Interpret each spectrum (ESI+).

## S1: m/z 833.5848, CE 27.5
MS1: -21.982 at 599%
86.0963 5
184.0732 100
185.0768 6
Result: Likely the lipid PC 40:7 (C48H82NO8P, [M+H]+). What was isolated is the M+1 isotope of that ion. Confidence 0.89. RT = 1652 s

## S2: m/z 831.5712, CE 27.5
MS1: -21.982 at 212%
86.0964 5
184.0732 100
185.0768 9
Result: Ion formula C48H81NO8P+; adduct and structure open. Class: Glycerophospholipids. What was isolated is the M+1 isotope of that ion. Confidence 0.95. RT = 1653 s

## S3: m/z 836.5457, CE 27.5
86.0964 5 "C5H12N+"
184.0731 100
185.0767 6
651.5340 2
Result: C46H79NO10P+; most likely C46H78NO10P as [M+H]+. No structure assigned. Class: Glycerophospholipids. A better scan would help confirm this. Confidence 0.89. The spectrum may be mixed. RT = 1653 s

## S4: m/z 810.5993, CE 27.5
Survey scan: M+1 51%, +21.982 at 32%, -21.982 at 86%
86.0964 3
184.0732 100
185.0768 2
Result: Best ion formula, uncertain: C44H86NNaO8P+. Class: Glycerophospholipids. Another ion of the same compound would help confirm this. Confidence 0.89. RT = 1654 s

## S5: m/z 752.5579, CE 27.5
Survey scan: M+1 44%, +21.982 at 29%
53.0112 17
67.0542 35 "C5H7+"
79.0543 22 "C6H7+"
83.0853 23 "C6H11+"
89.0594 36
99.0223 21
155.0969 22
184.0731 100
191.1511 26
276.1015 26 "C18H14NO2+"
290.6807 23
349.8444 22
361.2737 29 "C23H37O3+"
467.7374 24
568.6923 25
744.7805 27
Result: Best ion formula, uncertain: C43H79NO7P+. Class: Glycerophospholipids. Confidence 0.74. RT = 1655 s

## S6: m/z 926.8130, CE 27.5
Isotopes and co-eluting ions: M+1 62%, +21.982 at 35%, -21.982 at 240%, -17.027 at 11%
57.0703 19 "C4H9+"
67.0544 33 "C5H7+"
81.0696 78 "C6H9+"
95.0855 100 "C7H11+"
107.0851 25 "C8H11+"
109.1014 26 "C8H13+"
121.1015 20 "C9H13+"
129.0195 17
135.1168 24 "C10H15+"
136.9912 16
149.1325 25 "C11H17+"
166.1111 19
203.1785 18 "C15H23+"
237.2270 18
265.2514 23 "C18H33O+"
367.4461 21
460.7319 21
559.9742 23
601.5211 27 "C39H69O4+"
627.5269 30
629.5457 29
Result: Best ion formula, uncertain: C59H108NO6+. RT = 1656 s

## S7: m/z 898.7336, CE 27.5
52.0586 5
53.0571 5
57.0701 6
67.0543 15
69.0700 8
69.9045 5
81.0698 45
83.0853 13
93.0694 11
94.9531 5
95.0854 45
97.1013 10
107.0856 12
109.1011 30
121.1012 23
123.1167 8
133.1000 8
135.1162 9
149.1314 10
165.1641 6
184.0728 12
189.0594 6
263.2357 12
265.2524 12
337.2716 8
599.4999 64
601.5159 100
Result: Small ions: 165.1641 C12H21+, 135.1162 C10H15+, 123.1167 C9H15+, 121.1012 C9H13+, 109.1011 C8H13+, 107.0856 C8H11+, 97.1013 C7H13+, 95.0854 C7H11+, 93.0694 C7H9+, 83.0853 C6H11+, 81.0698 C6H9+, 69.0700 C5H9+, 67.0543 C5H7+, 57.0701 C4H9+. The spectrum may be mixed. RT = 1657 s

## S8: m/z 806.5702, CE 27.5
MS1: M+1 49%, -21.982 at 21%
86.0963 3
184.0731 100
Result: C46H81NO8P+; most likely C46H80NO8P as [M+H]+. No structure assigned. Class: Glycerophospholipids. Confidence 0.88. RT = 1664 s

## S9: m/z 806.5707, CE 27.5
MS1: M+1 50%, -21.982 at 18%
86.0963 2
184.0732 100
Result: C46H81NO8P+; most likely C46H80NO8P as [M+H]+. No structure assigned. Confidence 0.79. RT = 1675 s

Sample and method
Acquired on: Thermo Q Exactive Orbitrap
Run type: pooled QC
Method: positive mode
Run details: chromatography: Reversed phase; Imtakt Cadenza CD-C18 (150 x 2.1mm, 3um); material: Heart; treatment: High Fat Diet; genotype: WT
Data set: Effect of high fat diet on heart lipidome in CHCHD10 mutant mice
